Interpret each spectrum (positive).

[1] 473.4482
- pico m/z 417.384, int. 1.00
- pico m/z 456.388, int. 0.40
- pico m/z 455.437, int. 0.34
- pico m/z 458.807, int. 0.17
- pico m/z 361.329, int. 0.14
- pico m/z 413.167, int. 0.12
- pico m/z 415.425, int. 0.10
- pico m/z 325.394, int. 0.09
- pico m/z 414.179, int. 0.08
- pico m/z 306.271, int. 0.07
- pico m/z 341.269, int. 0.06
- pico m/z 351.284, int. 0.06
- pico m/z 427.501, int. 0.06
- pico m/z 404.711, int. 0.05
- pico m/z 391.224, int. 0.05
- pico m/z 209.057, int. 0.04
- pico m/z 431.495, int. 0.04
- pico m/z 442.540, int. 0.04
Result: Tentative composition C31H57N2O+. Elutes at 12.8 min.

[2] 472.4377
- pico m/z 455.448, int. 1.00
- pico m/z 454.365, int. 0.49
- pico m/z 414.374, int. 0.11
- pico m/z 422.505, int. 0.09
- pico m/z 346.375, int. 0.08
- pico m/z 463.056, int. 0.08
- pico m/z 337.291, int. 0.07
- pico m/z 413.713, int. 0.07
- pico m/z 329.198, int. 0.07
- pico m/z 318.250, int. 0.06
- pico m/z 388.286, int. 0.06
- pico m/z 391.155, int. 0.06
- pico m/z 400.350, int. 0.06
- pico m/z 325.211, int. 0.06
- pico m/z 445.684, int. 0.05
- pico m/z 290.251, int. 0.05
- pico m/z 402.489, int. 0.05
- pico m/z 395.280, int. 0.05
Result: The ion is C28H58NO4+. A better scan would help confirm this. Some main peaks are unassigned, so the spectrum may be mixed. Elutes at 12.2 min.

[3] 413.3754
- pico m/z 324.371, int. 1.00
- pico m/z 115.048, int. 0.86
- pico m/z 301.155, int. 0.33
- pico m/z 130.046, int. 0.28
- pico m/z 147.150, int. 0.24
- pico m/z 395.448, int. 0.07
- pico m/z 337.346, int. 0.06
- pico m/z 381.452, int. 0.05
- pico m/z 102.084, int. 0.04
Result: The ion is C24H49N2O3+. A better scan would help confirm this. Some main peaks are unassigned, so the spectrum may be mixed. Elutes at 11.8 min.

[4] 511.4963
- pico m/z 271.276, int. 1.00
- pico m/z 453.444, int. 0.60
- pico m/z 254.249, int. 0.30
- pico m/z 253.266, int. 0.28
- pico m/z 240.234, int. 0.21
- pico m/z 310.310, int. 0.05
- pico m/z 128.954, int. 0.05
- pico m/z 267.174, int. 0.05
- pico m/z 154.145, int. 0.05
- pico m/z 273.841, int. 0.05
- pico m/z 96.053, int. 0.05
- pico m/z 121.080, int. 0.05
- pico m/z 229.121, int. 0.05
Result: Ranked ion formulas (unconfirmed): C30H63N4O2+ (score 0.55, explains 69%). The first would be C30H62N4O2 as [M+H]+. If C30H63N4O2+: fragments: 453.444 C28H57N2O2+, 271.276 C16H35N2O+, 254.249 C16H32NO+, 253.266 C16H33N2+, 240.234 C15H30NO+. Elutes at 12.9 min.

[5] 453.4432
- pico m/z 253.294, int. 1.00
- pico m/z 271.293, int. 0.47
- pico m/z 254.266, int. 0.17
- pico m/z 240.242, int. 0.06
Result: The ion is C28H57N2O2+. A better scan would help confirm this. Some main peaks are unassigned, so the spectrum may be mixed. Elutes at 12.9 min.

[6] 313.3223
- pico m/z 313.324, int. 1.00 [C19H41N2O+ (precursor)]
- pico m/z 268.265, int. 0.44 [C17H34NO+]
Result: C19H41N2O+; most likely C19H40N2O as [M+H]+. No structure assigned. Elutes at 11.6 min.
Possible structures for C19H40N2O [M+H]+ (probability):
- N-[3-(dimethylamino)propyl]tetradecanamide, CCCCCCCCCCCCCC(=O)NCCCN(C)C, p=43%
- N-[3-(dimethylamino)propyl]-2-hexyloctanamide, CCCCCCC(CCCCCC)C(=O)NCCCN(C)C, p=5%
- N-[2-(dimethylamino)ethyl]pentadecanamide, CCCCCCCCCCCCCCC(=O)NCCN(C)C, p=3%
- not listed, p=49%

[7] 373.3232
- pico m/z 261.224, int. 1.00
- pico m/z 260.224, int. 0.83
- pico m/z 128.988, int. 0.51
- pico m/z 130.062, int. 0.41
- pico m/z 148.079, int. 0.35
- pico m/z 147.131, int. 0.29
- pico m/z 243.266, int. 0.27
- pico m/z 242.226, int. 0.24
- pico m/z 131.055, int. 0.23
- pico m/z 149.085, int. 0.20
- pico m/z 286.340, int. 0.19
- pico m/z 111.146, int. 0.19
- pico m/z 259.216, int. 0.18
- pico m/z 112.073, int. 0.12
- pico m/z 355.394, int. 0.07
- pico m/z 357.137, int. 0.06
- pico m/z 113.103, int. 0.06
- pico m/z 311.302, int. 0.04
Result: Tentative composition C22H43O4+. What was isolated is the M+2 isotope of that ion. Elutes at 12.2 min.

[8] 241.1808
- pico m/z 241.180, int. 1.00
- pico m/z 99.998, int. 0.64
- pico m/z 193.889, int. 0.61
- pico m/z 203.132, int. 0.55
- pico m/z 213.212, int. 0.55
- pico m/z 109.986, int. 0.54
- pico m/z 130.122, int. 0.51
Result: The ion is C14H25O3+. A better scan would help confirm this. Elutes at 12.2 min.

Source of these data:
Organism: Homo sapiens
Acquired on: LTQ Orbitrap Velos
Material: cells
Treatment: viral protein NSP5 C145A mutant plasmid
Time: 48 h
Strain: HEK293T
Data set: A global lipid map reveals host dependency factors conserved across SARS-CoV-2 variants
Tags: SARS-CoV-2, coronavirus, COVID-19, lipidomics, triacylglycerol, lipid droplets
